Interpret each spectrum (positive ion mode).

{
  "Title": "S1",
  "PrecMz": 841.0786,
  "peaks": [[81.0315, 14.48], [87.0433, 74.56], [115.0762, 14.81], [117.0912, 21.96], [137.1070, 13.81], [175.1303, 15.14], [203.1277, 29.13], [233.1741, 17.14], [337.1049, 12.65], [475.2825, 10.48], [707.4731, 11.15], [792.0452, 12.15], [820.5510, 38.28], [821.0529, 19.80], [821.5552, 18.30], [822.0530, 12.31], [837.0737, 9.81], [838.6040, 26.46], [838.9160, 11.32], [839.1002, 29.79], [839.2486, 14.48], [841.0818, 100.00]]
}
Fragments with one fitting formula: 137.1070 C8H13N2+, 117.0912 C6H13O2+, 87.0433 C4H7O2+. tR 9.2 min.

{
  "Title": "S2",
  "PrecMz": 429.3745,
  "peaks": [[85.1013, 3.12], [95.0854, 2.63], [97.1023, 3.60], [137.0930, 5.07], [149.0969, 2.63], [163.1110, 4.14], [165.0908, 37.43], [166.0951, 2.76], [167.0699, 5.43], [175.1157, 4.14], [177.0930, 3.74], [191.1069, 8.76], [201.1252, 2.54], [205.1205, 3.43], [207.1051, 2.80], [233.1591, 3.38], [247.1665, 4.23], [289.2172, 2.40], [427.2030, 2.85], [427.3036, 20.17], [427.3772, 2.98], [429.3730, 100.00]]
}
The ion is C29H49O2+. This scan alone may not settle the call. Confidence 0.97. tR 9.2 min.
Fragment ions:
85.1013 C6H13+
95.0854 C7H11+
163.1110 C11H15O+
165.0908 C10H13O2+
191.1069 C12H15O2+
429.3730 precursor

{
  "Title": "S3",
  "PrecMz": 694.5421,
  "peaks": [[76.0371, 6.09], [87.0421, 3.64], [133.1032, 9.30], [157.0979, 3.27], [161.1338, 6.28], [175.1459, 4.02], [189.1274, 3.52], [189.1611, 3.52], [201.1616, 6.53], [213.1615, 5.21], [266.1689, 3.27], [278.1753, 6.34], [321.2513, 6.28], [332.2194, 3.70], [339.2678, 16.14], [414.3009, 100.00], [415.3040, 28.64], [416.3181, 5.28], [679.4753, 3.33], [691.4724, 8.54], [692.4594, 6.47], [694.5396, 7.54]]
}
Best ion formula, uncertain: C44H72NO5+. This scan alone may not settle the call. Confidence 0.87. tR 9.2 min.
Fragment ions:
278.1753 C16H24NO3+
339.2678 C24H35O+
414.3009 C26H40NO3+

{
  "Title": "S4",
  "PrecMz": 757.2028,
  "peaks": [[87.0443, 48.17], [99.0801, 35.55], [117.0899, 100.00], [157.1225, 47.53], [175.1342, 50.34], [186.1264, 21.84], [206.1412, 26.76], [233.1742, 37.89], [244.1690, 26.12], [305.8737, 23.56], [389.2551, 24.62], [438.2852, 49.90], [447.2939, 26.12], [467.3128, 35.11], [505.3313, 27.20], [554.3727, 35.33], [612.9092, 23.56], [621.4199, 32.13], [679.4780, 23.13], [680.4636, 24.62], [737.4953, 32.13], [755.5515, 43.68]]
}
Fragments with one fitting formula: 157.1225 C9H17O2+, 99.0801 C6H11O+, 87.0443 C4H7O2+. tR 9.3 min.

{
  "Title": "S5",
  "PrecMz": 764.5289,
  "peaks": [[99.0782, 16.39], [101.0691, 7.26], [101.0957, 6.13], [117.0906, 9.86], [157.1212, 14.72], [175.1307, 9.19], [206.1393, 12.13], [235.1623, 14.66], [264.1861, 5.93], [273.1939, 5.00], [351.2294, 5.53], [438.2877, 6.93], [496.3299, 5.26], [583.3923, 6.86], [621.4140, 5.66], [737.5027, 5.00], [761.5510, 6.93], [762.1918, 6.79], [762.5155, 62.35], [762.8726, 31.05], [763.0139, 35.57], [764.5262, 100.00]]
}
Fragments with one fitting formula: 117.0906 C6H13O2+, 101.0957 C6H13O+. tR 9.3 min.

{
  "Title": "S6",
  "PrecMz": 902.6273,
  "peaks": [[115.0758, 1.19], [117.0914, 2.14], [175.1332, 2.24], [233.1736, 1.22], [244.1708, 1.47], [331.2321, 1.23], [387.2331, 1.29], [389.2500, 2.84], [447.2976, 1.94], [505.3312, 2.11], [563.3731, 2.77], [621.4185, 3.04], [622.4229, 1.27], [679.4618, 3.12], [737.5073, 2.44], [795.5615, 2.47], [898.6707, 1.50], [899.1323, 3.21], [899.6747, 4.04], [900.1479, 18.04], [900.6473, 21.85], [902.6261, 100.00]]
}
Fragments with one fitting formula: 117.0914 C6H13O2+, 115.0758 C6H11O2+. tR 9.3 min.

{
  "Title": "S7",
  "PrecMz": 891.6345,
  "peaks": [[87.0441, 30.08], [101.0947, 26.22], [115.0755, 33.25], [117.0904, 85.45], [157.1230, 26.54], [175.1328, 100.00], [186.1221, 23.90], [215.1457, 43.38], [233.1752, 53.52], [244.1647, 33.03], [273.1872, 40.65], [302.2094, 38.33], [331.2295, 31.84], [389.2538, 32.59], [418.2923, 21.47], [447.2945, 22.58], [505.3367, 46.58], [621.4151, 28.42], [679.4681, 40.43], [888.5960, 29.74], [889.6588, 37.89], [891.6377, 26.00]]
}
Fragments with one fitting formula: 115.0755 C6H11O2+, 87.0441 C4H7O2+. tR 9.3 min.

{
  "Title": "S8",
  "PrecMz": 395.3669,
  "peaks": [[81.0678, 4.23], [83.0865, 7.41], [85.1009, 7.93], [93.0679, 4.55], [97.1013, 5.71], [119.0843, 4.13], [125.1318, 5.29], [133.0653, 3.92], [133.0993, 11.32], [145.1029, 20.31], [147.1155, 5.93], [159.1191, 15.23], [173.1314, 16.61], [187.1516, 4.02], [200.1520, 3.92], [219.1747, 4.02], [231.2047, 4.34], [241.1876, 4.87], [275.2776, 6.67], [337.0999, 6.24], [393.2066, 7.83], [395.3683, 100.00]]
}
Best ion formula, uncertain: C29H47+. tR 9.3 min.

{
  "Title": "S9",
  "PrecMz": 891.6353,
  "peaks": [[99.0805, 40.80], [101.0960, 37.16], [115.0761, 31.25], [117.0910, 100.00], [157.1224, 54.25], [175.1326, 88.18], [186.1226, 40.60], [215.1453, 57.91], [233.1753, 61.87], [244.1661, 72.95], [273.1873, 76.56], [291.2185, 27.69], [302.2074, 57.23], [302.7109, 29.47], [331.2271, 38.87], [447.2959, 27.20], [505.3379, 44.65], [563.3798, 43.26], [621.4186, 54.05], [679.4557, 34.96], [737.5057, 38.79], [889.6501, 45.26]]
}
Fragments with one fitting formula: 157.1224 C9H17O2+, 117.0910 C6H13O2+, 101.0960 C6H13O+, 99.0805 C6H11O+. tR 9.3 min.

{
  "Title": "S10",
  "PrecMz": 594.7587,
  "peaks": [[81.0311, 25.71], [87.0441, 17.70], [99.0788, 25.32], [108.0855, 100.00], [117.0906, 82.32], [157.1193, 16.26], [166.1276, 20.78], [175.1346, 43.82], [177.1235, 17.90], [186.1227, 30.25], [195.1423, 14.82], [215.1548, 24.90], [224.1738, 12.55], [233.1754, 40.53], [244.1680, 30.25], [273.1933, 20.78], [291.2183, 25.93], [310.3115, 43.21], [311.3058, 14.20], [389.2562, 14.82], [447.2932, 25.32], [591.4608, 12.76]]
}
Fragments with one fitting formula: 117.0906 C6H13O2+, 87.0441 C4H7O2+. tR 9.3 min.

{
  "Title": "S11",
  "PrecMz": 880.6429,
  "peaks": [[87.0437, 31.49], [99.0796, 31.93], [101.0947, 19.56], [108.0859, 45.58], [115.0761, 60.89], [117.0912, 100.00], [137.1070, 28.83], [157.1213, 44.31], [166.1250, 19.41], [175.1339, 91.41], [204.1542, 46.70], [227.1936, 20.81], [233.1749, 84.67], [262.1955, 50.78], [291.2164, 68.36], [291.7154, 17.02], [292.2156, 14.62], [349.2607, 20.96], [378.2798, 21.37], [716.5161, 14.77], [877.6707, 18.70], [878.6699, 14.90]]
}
Fragments with one fitting formula: 137.1070 C8H13N2+, 117.0912 C6H13O2+, 87.0437 C4H7O2+. tR 9.3 min.

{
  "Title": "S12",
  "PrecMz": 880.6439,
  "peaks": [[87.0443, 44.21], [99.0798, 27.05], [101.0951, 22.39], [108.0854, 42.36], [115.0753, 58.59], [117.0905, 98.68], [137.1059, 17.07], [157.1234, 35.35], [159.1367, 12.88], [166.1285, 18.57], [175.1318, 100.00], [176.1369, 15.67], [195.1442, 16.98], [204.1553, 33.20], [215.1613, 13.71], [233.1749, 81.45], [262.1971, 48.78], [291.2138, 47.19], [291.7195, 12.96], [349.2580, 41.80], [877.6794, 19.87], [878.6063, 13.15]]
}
Fragments with one fitting formula: 115.0753 C6H11O2+, 87.0443 C4H7O2+. tR 9.3 min.

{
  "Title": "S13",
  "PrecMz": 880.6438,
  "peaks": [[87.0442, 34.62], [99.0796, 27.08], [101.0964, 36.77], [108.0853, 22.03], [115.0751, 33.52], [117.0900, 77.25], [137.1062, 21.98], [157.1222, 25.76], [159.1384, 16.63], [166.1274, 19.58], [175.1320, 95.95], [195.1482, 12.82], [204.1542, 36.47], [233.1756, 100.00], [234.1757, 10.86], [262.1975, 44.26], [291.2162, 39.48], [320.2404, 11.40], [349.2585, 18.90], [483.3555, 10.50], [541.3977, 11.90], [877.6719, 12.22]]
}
Fragments with one fitting formula: 159.1384 C9H19O2+, 157.1222 C9H17O2+, 115.0751 C6H11O2+, 101.0964 C6H13O+, 87.0442 C4H7O2+. tR 9.3 min.

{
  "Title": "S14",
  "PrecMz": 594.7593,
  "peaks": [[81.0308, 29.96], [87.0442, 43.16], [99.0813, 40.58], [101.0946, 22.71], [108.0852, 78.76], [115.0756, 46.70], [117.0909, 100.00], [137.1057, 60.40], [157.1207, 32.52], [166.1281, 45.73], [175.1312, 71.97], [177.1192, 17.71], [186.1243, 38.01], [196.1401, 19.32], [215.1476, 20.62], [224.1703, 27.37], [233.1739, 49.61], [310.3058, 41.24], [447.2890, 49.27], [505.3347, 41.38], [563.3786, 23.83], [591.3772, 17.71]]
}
Fragments with one fitting formula: 117.0909 C6H13O2+, 115.0756 C6H11O2+, 87.0442 C4H7O2+. tR 9.4 min.

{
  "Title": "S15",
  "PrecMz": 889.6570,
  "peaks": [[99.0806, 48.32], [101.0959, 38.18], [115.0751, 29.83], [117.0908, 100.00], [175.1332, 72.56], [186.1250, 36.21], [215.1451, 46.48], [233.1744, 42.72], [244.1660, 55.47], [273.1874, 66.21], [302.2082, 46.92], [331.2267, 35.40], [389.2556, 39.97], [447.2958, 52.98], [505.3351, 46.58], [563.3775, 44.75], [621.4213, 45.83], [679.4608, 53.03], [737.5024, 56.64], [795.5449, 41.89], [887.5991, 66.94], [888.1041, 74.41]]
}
Fragments with one fitting formula: 117.0908 C6H13O2+, 115.0751 C6H11O2+, 101.0959 C6H13O+, 99.0806 C6H11O+. tR 9.4 min.

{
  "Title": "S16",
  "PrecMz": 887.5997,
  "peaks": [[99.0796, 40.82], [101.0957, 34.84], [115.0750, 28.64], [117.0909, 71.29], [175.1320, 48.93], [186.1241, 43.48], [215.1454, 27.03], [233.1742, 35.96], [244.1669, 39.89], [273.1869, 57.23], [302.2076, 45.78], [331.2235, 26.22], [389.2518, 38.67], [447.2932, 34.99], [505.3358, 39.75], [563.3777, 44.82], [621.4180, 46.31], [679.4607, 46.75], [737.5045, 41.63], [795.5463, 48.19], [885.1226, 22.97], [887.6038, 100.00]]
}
Fragments with one fitting formula: 117.0909 C6H13O2+, 115.0750 C6H11O2+. tR 9.4 min.

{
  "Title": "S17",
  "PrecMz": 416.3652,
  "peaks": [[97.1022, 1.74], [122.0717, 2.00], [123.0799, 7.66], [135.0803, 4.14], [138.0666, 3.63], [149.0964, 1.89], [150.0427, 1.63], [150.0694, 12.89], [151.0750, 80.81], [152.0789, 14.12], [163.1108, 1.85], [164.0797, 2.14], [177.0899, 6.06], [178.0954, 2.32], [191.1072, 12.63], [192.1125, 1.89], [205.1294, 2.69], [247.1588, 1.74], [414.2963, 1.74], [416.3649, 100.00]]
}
Tentative formulas, best first: C24H51NO2P+ (score 0.12, explains 41%). Fragments with one fitting formula: 135.0803 C9H11O+. tR 9.4 min.

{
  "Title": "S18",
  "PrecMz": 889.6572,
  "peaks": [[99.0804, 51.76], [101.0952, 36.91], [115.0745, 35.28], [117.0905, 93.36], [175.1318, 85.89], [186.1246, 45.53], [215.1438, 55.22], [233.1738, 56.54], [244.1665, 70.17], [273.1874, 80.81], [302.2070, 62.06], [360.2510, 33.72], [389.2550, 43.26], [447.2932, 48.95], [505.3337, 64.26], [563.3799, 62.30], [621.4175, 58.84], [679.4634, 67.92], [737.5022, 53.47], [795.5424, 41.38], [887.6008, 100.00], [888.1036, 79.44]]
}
Fragments with one fitting formula: 99.0804 C6H11O+. tR 9.4 min.

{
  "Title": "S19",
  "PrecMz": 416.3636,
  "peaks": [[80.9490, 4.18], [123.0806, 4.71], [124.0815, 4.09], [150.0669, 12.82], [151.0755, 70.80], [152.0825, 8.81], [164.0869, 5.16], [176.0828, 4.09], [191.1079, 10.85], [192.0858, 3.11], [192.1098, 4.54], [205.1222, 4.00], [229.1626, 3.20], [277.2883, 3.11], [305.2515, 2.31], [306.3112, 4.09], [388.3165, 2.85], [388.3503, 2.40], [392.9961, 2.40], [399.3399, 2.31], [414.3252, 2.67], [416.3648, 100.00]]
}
Fragments with one fitting formula: 151.0755 C9H11O2+, 123.0806 C8H11O+. tR 9.4 min.

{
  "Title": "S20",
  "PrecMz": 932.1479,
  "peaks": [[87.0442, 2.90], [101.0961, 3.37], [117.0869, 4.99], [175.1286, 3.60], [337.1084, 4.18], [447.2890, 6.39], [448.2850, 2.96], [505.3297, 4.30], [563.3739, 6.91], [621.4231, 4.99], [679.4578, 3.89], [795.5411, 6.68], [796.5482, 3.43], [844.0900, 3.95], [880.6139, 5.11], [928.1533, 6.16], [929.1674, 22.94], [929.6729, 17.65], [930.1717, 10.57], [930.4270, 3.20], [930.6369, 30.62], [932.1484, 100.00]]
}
Fragments with one fitting formula: 101.0961 C6H13O+, 87.0442 C4H7O2+. tR 9.5 min.

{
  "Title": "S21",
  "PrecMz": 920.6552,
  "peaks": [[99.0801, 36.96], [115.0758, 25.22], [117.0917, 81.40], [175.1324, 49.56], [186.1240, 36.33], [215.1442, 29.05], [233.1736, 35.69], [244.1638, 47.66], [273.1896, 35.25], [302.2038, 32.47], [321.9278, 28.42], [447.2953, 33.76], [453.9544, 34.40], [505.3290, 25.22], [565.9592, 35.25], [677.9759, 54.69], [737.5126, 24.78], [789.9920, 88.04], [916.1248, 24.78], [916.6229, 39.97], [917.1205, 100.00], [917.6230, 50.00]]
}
Fragments with one fitting formula: 115.0758 C6H11O2+, 99.0801 C6H11O+. tR 9.5 min.

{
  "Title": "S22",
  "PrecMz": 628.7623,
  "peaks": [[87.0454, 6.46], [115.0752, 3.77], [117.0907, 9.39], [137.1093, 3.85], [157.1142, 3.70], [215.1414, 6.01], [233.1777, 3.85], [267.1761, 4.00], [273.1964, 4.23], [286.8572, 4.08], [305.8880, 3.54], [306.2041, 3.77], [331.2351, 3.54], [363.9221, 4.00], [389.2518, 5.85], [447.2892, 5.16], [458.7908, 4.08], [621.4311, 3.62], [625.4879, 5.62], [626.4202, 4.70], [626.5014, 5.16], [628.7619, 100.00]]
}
Likely inorganic or metal-containing ion. This scan alone may not settle the call. Confidence 0.77. tR 9.5 min.

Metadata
Source: Homo sapiens
Mass spectrometer: maXis
Preparation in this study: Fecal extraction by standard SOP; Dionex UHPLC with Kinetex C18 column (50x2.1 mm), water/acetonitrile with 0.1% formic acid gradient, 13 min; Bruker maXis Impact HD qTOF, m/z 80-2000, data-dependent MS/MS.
Sample: material: feces
Title: Danone fermentation study
Keywords: fecal, fermentation, fermented foods
Accession: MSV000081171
